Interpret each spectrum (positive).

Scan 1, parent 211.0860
dominant [above 50% of base peak] | 168.069
major [20-50%] | 183.092 [C12H11N2+]	196.061	211.085 [precursor]
minor [5-20%] | 62.061	105.036	117.058	141.061	165.071	167.054	169.071	181.072	193.086	197.068
ID: Likely formula C13H10N2O ([M+H]+, ion C13H11N2O+). RT = 2.4 min.
Chance of each structure: 34% Pyocyanin, C[n+]1c2ccccc2nc2c([O-])cccc21 as [M+H]+; 4% C[n+]1c2ccccc2nc2cc(O)ccc21 as [M]+; 62% none of these

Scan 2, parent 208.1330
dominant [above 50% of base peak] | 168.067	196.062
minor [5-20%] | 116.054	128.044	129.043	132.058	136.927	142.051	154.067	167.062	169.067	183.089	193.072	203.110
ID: Best ion formula, uncertain: C12H18NO2+. Much of the strong signal is not assigned to this ion. RT = 2.5 min

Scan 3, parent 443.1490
dominant [above 50% of base peak] | 233.067 [C13H10N2NaO+]
major [20-50%] | 227.106	234.075
minor [5-20%] | 164.982	171.141	186.076	216.968	230.115	258.912	271.105	282.063 [C16H9N3NaO+]	296.876	332.122	369.253
ID: Best ion formula, uncertain: C26H20N4NaO2+. This ion alone may not settle the call. RT = 2.7 min

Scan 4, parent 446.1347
dominant [above 50% of base peak] | 326.090	386.115 [C22H16N3O4+]	414.110 [C23H16N3O5+]
major [20-50%] | 203.082 [C11H11N2O2+]	230.047	298.099	327.099	354.089 [C21H12N3O3+]	355.095	387.115
minor [5-20%] | 120.042	159.054	285.092 [C20H13O2+]	299.097
ID: Best ion formula, uncertain: C24H20N3O6+. RT = 3.8 min.
Chance of each structure for C24H19N3O6 [M+H]+: 19% COC(=O)c1cccc(Nc2cc3c(cc2Nc2cccc(C(=O)OC)c2)C(=O)NC3=O)c1; 16% Lycogarbin-A, COC(=O)c1[nH]c(C(=O)OC)c(-c2c[nH]c3ccc(O)cc23)c1-c1c[nH]c2ccc(O)cc12; 9% COC(=O)C(=O)c1c(C(=O)OC)nc2[nH]n(-c3ccccc3)c(=O)c2c1Cc1ccccc1; 5% COC(=O)c1ccccc1Nc1cc2c(cc1Nc1ccccc1C(=O)OC)C(=O)NC2=O; 51% none of these

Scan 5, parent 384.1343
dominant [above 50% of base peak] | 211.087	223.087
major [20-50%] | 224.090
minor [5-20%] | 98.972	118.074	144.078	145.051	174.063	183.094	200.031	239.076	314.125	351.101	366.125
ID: Precursor loses H2O to 366.125. RT = 3.9 min

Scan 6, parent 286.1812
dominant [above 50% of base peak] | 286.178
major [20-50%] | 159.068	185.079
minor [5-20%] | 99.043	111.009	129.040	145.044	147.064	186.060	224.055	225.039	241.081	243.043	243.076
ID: Best ion formula, uncertain: C18H24NO2+. Much of the strong signal is not assigned to this ion. RT = 4.6 min

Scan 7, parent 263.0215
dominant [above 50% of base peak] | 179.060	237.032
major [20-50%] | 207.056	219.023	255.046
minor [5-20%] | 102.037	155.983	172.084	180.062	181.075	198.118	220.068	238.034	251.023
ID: Best ion formula, uncertain: C13H8KN2O2+. This ion alone may not settle the call. Much of the strong signal is not assigned to this ion. RT = 4.7 min

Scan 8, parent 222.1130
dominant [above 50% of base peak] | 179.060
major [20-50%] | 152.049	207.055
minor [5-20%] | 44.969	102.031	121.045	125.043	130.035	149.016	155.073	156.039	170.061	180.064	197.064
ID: Best ion formula, uncertain: C12H16NO3+. Much of the strong signal is not assigned to this ion. RT = 5.1 min

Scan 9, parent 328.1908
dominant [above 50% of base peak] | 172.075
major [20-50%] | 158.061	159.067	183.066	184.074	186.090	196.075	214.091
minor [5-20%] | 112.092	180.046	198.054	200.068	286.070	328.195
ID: Ion formula C20H26NO3+; adduct and structure open. RT = 5.2 min

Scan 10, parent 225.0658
dominant [above 50% of base peak] | 179.060 [C12H7N2+]
major [20-50%] | 152.047
minor [5-20%] | 77.038 [C6H5+]	112.029	113.967	125.038	128.048 [C9H6N+]	129.045 [C8H5N2+]	153.045	171.054	180.063	197.072 [C12H9N2O+]	207.058	212.054
ID: [M+H]+ of C13H8N2O2; best candidate, uncertain: phenazine-1-carboxylic acid, O=C(O)c1cccc2nc3ccccc3nc12. RT = 5.2 min.
Chance of each structure for C13H8N2O2 [M+H]+: 61% phenazine-1-carboxylic acid, O=C(O)c1cccc2nc3ccccc3nc12; 39% none of these

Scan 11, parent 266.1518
dominant [above 50% of base peak] | 159.068
major [20-50%] | 130.060	172.074 [C9H11NNaO+]
minor [5-20%] | 112.989	120.043	150.005	154.062 [C9H9NNa+]	160.083	183.074	184.075	185.082	195.096	197.074	209.065
ID: Tentatively HHQ, CCCCCCCc1cc(=O)c2ccccc2[nH]1 or a related isomer (C16H21NO, [M+Na]+). RT = 5.4 min.
Chance of each structure for C16H21NO [M+Na]+: 43% HHQ, CCCCCCCc1cc(=O)c2ccccc2[nH]1; 57% none of these

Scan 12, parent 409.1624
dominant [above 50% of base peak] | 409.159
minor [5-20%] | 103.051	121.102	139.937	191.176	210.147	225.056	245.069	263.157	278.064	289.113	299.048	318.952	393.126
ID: Best ion formula, uncertain: C22H26NaO6+. A better scan would help confirm this. RT = 5.6 min

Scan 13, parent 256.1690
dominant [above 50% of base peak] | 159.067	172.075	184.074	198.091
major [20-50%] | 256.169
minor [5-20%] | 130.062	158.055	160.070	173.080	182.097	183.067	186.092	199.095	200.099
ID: Tentative formulas, best first: C17H22NO+ 0.89. If right, neutral C17H21NO, [M+H]+. Assuming C17H22NO+: main product ions: 198.091 C13H12NO+, 186.092 C12H12NO+, 182.097 C13H12N+, 172.075 C11H10NO+. RT = 5.7 min

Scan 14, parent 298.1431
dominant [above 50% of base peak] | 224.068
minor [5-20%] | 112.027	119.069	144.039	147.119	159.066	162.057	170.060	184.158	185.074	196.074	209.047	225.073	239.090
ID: Best ion formula, uncertain: C18H20NO3+. Much of the strong signal is not assigned to this ion. RT = 5.7 min

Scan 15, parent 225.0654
dominant [above 50% of base peak] | 179.059 [C12H7N2+]
minor [5-20%] | 83.953	128.048 [C9H6N+]	139.064	144.037	152.047	153.049	170.057	171.054 [C10H7N2O+]	180.065	195.051	197.067	207.057 [C13H7N2O+]	208.063
ID: [M+H]+ of C13H8N2O2; best candidate, uncertain: phenazine-1-carboxylic acid, O=C(O)c1cccc2nc3ccccc3nc12. Class: Diazanaphthalenes. RT = 5.7 min.
Chance of each structure for C13H8N2O2 [M+H]+: 61% phenazine-1-carboxylic acid, O=C(O)c1cccc2nc3ccccc3nc12; 39% none of these

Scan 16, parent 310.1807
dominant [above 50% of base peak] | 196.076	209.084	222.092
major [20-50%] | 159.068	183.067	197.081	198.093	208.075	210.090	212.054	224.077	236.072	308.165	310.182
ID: Best ion formula, uncertain: C20H24NO2+. RT = 5.9 min

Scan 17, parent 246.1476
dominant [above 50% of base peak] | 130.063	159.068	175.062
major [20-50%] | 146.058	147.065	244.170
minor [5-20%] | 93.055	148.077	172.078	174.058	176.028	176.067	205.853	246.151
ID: Best ion formula, uncertain: C15H20NO2+. Much of the strong signal is not assigned to this ion. RT = 6.0 min

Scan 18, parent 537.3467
dominant [above 50% of base peak] | 268.171 [C18H22NO+]	270.184
major [20-50%] | 269.169
minor [5-20%] | 54.049	143.097	149.140	150.030	173.084	199.101	268.939	342.877	348.101	422.123	500.155
ID: Likely formula C17H23NO ([2M+Na]+, ion C34H46N2NaO2+). This ion alone may not settle the call. RT = 6.0 min

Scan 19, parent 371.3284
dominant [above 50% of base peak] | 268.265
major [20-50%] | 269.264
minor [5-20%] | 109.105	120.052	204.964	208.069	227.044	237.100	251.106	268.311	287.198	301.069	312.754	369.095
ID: Ion formula C21H43N2O3+; adduct and structure open. A better scan would help confirm this. Much of the strong signal is not assigned to this ion. RT = 6.0 min

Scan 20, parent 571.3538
dominant [above 50% of base peak] | 286.181 [C18H24NO2+]
minor [5-20%] | 174.089	188.072 [C11H10NO2+]	195.919	213.138 [C14H17N2+]	227.134	263.235	287.180 [C22H23+]	288.184	293.178	343.131 [C23H19O3+]	359.988	371.009	437.197
ID: Best ion formula, uncertain: C36H47N2O4+. This ion alone may not settle the call. RT = 6.1 min

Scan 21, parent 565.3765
dominant [above 50% of base peak] | 294.182 [C18H25NNaO+]
major [20-50%] | 284.197 [C17H27NNaO+]	292.166 [C18H23NNaO+]	295.185
minor [5-20%] | 147.168	151.037	272.196 [C16H27NNaO+]	281.003	292.226	296.213	312.191 [C18H27NNaO2+]	323.155	509.059	540.009
ID: Best ion formula, uncertain: C36H50N2NaO2+. This ion alone may not settle the call. RT = 6.2 min

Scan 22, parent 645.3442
dominant [above 50% of base peak] | 645.346 [precursor]
major [20-50%] | 353.226
minor [5-20%] | 117.089	153.123	169.046 [C6H10NaO4+]	190.023	211.124	212.126	278.221	313.275 [C19H37O3+]	315.104	333.132	354.234	503.236
ID: Likely formula C30H54O13 ([M+Na]+, ion C30H54NaO13+). A better scan would help confirm this. RT = 6.3 min.
Chance of each structure for C30H54O13 [M+Na]+: 38% CCCCCCCC(CC(=O)OC(CCCCC)CC(=O)O)OC1OC(C)C(O)C(O)C1OC1OC(C)C(O)C(O)C1O; 8% CCCCCCC(CC(=O)O)OC(=O)CC(CCCCCC)OC1OC(C)C(O)C(O)C1OC1OC(C)C(O)C(O)C1O; 7% CCCCCCCC(CC(=O)O)OC(=O)CC(CCCCC)OC1OC(C)C(O)C(O)C1OC1OC(C)C(O)C(O)C1O; 47% none of these

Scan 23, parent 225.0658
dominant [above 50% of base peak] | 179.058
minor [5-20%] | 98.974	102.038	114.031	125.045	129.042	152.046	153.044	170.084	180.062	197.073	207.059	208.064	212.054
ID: [M+H]+ of C13H8N2O2; best candidate, uncertain: phenazine-1-carboxylic acid, O=C(O)c1cccc2nc3ccccc3nc12. RT = 6.3 min

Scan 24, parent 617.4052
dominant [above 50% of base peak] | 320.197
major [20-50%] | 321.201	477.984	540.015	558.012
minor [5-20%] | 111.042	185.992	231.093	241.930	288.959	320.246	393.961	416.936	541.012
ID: Best ion formula, uncertain: C40H54N2NaO2+. This ion alone may not settle the call. Much of the strong signal is not assigned to this ion. RT = 6.5 min

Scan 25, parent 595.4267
dominant [above 50% of base peak] | 296.199 [C20H26NO+]	298.217 [C20H28NO+]
major [20-50%] | 299.223
minor [5-20%] | 182.082	185.086	282.271	284.193	297.204	300.197 [C19H26NO2+]	315.223	374.201	403.286	415.327	593.204
ID: Best ion formula, uncertain: C40H55N2O2+. A better scan would help confirm this. RT = 6.6 min

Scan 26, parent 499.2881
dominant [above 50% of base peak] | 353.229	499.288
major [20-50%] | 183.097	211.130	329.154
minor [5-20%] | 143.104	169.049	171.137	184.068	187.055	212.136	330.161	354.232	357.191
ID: Best ion formula, uncertain: C24H44NaO9+. RT = 6.7 min

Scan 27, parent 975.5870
dominant [above 50% of base peak] | 499.287
minor [5-20%] | 500.297	501.292 [C22H45O12+]
trace [below 5%] | 151.008	331.245	357.184	374.379	411.298	429.285	500.457	505.214	545.108	955.070	975.596 [precursor]
ID: Likely formula C24H44O9 ([2M+Na]+, ion C48H88NaO18+). This ion alone may not settle the call. RT = 6.7 min

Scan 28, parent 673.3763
dominant [above 50% of base peak] | 673.377 [precursor]
major [20-50%] | 381.259 [C20H38NaO5+]	527.315 [C26H48NaO9+]
minor [5-20%] | 211.128	305.063	315.106	316.107	333.113	346.215	357.185	382.267	503.249	504.237	529.333 [C26H50NaO9+]
ID: Likely formula C32H58O13 ([M+Na]+, ion C32H58NaO13+). RT = 6.8 min.
Chance of each structure for C32H58O13 [M+Na]+: 30% Rha-Rha-C10-C10, CCCCCCCC(CC(=O)O)OC(=O)CC(CCCCCCC)OC1OC(C)C(O)C(O)C1OC1OC(C)C(O)C(O)C1O; 11% CCCCCCCC(CC(=O)O)OC(=O)CC(CCCCCCC)OC1OC(C)C(O)C(OC2OC(C)C(O)C(O)C2O)C1O; 9% CCCCCC(C)C(CC(=O)O)OC(=O)CC(OC1OC(C)C(O)C(O)C1OC1OC(C)C(O)C(O)C1O)C(C)CCCCC; 50% none of these

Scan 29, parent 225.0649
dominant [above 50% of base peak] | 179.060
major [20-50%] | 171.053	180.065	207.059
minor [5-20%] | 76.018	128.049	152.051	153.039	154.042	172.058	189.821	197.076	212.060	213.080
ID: Tentatively phenazine-1-carboxylic acid, O=C(O)c1cccc2nc3ccccc3nc12 or a related isomer (C13H8N2O2, [M+H]+). Much of the strong signal is not assigned to this ion. RT = 7.0 min

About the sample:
Source given for the study: Homo sapiens
Acquired on: maXis
Preparation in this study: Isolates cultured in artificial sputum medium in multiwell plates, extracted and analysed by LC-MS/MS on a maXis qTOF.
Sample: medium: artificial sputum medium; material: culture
Title: CF Strains ASM Media
